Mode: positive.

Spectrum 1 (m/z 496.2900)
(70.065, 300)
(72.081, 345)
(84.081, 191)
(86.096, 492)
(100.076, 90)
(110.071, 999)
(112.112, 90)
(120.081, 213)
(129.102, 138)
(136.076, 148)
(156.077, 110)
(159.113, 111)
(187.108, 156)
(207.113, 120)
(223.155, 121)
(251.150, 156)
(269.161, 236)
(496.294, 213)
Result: Ranked ion formulas (unconfirmed): C27H38N5O4+, score 0.13. Fragments with one fitting formula: 110.071 C5H8N3+, 86.096 C5H12N+, 72.081 C4H10N+. Retention time: 2.3 min.

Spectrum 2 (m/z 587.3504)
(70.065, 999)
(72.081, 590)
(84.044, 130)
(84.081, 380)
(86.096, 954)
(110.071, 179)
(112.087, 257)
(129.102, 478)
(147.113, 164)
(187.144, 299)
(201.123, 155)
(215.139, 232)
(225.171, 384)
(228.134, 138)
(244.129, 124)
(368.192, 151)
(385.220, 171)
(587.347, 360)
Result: Ion C25H47N8O8+, likely [M+H]+ of C25H46N8O8; structure open. Estimated probability 0.85. Retention time: 2.3 min.

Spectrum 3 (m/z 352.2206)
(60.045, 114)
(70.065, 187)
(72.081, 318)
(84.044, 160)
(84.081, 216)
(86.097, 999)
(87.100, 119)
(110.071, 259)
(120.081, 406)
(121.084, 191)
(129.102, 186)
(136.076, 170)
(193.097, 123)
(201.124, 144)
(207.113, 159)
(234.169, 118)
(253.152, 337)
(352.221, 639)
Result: Ion C16H31N3NaO4+, likely [M+Na]+ of C16H31N3O4; structure open. Estimated probability 0.70. Retention time: 2.3 min.
Possible structures for C16H31N3O4 [M+Na]+ (probability): Val-Val-Ile, CCC(C)C(NC(=O)C(NC(=O)C(N)C(C)C)C(C)C)C(=O)O 10% | Val-Val-Leu, CC(C)CC(NC(=O)C(NC(=O)C(N)C(C)C)C(C)C)C(=O)O 3% | something else 87%

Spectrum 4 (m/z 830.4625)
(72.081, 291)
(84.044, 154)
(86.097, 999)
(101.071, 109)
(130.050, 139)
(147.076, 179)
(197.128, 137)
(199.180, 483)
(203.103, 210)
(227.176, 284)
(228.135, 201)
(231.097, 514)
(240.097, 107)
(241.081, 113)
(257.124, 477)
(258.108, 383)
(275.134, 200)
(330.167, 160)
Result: Best ion formula, uncertain: C36H64N9O13+. Estimated probability 0.64. Retention time: 2.3 min.

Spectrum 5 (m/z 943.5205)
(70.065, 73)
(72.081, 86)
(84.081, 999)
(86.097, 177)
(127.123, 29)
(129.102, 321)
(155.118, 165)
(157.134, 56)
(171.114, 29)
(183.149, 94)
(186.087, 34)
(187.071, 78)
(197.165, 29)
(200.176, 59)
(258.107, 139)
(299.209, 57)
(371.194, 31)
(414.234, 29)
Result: Fragments with one fitting formula: 155.118 C8H15N2O+, 86.097 C5H12N+, 84.081 C5H10N+. Retention time: 2.3 min.

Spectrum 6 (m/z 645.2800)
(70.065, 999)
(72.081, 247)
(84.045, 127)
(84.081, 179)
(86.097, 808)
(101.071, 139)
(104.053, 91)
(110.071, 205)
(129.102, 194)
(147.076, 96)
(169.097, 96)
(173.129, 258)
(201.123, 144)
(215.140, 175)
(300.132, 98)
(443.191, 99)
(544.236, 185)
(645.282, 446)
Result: Fragments with one fitting formula: 173.129 C8H17N2O2+, 86.097 C5H12N+, 70.065 C4H8N+. Retention time: 2.4 min.

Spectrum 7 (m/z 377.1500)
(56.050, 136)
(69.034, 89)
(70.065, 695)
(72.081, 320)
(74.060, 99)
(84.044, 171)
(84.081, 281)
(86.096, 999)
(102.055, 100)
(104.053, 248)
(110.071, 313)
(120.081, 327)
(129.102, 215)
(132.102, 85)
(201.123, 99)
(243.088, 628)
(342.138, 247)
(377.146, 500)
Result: Fragments with one fitting formula: 120.081 C8H10N+, 86.096 C5H12N+, 70.065 C4H8N+. Retention time: 2.4 min.

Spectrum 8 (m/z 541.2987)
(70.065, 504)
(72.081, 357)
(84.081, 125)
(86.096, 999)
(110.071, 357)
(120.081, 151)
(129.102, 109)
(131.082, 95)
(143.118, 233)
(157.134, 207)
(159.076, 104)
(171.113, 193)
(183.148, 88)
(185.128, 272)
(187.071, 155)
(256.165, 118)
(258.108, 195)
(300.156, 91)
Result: Best ion formula, uncertain: C24H41N6O8+. This scan alone may not settle the call. Estimated probability 0.62. Retention time: 2.4 min.

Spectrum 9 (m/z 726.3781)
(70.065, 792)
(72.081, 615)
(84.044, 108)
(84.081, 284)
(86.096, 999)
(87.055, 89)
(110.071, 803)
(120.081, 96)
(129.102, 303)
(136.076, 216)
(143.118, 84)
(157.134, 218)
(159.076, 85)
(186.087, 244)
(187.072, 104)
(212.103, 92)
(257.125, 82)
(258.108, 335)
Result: Fragments with one fitting formula: 110.071 C5H8N3+, 86.096 C5H12N+, 70.065 C4H8N+. Retention time: 2.4 min.

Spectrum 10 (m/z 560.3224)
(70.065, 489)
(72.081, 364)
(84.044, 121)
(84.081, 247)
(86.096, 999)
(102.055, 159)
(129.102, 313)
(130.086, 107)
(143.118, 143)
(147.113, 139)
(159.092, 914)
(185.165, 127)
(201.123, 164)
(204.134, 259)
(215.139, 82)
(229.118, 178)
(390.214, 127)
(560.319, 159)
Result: Ranked ion formulas (unconfirmed): C32H42N5O4+, score 0.18. Fragments with one fitting formula: 159.092 C10H11N2+, 86.096 C5H12N+, 70.065 C4H8N+. Retention time: 2.4 min.

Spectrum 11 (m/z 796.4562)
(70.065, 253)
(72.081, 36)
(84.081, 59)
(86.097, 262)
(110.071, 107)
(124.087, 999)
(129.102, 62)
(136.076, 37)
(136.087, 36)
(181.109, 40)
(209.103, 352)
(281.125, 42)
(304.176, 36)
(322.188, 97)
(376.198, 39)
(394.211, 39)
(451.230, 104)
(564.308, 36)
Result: Fragments with one fitting formula: 124.087 C6H10N3+, 86.097 C5H12N+, 70.065 C4H8N+. Retention time: 2.5 min.

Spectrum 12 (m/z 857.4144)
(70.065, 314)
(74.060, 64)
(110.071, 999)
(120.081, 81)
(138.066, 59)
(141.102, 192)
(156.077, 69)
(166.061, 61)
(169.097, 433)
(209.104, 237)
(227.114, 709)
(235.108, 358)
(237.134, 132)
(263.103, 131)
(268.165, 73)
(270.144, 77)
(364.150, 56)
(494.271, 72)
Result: Fragments with one fitting formula: 169.097 C8H13N2O2+, 110.071 C5H8N3+, 70.065 C4H8N+. Retention time: 2.6 min.

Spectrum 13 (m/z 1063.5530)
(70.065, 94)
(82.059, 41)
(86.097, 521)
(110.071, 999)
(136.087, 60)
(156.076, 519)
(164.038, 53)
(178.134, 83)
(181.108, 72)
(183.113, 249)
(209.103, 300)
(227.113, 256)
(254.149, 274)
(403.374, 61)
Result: Fragments with one fitting formula: 156.076 C6H10N3O2+, 110.071 C5H8N3+, 86.097 C5H12N+. Retention time: 2.6 min.

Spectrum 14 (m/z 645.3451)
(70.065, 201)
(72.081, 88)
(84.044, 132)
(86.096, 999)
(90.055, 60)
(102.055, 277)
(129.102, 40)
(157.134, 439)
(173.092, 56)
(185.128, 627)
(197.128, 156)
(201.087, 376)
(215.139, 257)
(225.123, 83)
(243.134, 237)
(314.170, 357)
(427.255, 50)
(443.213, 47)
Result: Ion C28H49N6O11+, likely [M+H]+ of C28H48N6O11; structure open. Estimated probability 0.72. Retention time: 2.6 min.

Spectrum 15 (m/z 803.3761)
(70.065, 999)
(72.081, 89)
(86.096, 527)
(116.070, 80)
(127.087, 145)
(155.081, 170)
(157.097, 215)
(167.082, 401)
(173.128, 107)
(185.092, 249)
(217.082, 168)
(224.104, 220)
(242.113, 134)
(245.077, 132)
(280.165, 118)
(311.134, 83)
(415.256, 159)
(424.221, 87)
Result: Best ion formula, uncertain: C33H55N8O15+. Class: Polypeptides. Estimated probability 0.88. Retention time: 2.6 min.

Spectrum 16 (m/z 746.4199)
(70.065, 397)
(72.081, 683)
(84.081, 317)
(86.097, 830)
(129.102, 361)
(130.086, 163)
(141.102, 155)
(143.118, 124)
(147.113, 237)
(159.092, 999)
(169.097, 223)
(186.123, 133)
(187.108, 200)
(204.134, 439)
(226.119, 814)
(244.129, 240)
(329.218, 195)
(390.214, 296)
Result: Ion C35H56N9O9+, likely [M+H]+ of C35H55N9O9; structure open. Estimated probability 0.80. Retention time: 2.6 min.

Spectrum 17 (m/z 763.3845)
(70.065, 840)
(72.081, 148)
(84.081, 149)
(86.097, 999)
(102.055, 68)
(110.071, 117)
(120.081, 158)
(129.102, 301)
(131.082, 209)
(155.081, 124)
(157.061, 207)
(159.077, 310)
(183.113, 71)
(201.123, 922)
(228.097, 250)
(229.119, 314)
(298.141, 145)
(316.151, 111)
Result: Fragments with one fitting formula: 159.077 C6H11N2O3+, 86.097 C5H12N+, 70.065 C4H8N+. Retention time: 2.6 min.

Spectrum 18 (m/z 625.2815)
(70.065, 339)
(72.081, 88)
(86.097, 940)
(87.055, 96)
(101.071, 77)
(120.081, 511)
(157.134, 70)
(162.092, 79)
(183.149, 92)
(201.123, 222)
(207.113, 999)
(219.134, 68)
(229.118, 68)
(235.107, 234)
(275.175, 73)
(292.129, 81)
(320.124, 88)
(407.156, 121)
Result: Best ion formula, uncertain: C27H41N6O11+. Estimated probability 0.53. Retention time: 2.6 min.

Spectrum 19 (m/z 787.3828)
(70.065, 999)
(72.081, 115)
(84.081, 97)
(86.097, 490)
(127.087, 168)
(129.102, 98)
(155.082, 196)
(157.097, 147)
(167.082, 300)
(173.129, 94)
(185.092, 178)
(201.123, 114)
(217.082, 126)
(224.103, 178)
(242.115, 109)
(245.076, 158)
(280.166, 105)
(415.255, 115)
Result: Best ion formula, uncertain: C33H55N8O14+. Class: Polypeptides. Estimated probability 0.76. Retention time: 2.6 min.

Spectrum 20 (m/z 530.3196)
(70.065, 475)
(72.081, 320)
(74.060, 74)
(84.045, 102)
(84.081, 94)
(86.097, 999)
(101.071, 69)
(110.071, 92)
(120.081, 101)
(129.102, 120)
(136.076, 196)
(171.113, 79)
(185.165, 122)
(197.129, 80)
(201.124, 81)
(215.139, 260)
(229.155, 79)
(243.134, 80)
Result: Ranked ion formulas (unconfirmed): C27H45N3NaO6+, score 0.13. Fragments with one fitting formula: 86.097 C5H12N+, 72.081 C4H10N+, 70.065 C4H8N+. Retention time: 2.6 min.

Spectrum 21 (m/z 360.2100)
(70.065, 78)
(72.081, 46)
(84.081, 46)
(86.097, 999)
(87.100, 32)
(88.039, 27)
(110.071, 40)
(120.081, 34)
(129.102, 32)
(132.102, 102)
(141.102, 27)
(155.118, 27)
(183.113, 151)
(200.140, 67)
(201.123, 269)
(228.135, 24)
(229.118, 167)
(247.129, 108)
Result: Fragments with one fitting formula: 132.102 C6H14NO2+, 86.097 C5H12N+, 70.065 C4H8N+. Retention time: 2.7 min.

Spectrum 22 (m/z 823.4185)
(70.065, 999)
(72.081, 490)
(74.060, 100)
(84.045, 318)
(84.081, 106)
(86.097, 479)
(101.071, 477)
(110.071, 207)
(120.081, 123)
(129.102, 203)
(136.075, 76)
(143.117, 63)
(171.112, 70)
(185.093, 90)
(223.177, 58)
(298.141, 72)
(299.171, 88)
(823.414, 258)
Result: Fragments with one fitting formula: 86.097 C5H12N+, 72.081 C4H10N+, 70.065 C4H8N+. Retention time: 2.7 min.

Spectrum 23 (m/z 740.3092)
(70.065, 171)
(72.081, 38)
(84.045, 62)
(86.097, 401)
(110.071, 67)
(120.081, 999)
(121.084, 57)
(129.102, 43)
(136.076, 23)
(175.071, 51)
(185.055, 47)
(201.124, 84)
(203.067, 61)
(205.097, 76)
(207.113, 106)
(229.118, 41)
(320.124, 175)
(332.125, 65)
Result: Best ion formula, uncertain: C31H46N7O14+. Estimated probability 0.69. Retention time: 2.7 min.

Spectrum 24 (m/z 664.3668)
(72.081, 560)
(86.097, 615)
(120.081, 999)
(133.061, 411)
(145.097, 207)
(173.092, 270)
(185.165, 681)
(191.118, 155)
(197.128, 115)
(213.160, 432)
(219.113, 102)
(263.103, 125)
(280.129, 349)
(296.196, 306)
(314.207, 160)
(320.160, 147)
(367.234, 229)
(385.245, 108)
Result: Ion C31H50N7O9+, likely [M+H]+ of C31H49N7O9; structure open. Class: Carboxylic acids and derivatives. Estimated probability 0.87. Retention time: 2.7 min.

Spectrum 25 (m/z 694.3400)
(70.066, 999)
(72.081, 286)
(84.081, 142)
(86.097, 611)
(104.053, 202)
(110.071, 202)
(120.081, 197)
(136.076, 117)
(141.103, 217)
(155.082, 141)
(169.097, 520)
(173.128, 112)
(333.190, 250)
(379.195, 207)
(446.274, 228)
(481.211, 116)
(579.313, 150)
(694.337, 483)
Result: Fragments with one fitting formula: 169.097 C8H13N2O2+, 86.097 C5H12N+, 70.066 C4H8N+. Retention time: 2.7 min.

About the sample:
Organism or sample type: Mus musculus
Acquired on: Q Exactive
Study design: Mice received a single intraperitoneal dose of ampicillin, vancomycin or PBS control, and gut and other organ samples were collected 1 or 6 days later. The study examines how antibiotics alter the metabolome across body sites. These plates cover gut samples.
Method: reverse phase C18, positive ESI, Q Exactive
Extract: methanol-water (1:1)
Material: ileum
Dataset: ABX 3D Mouse Plates 1-16
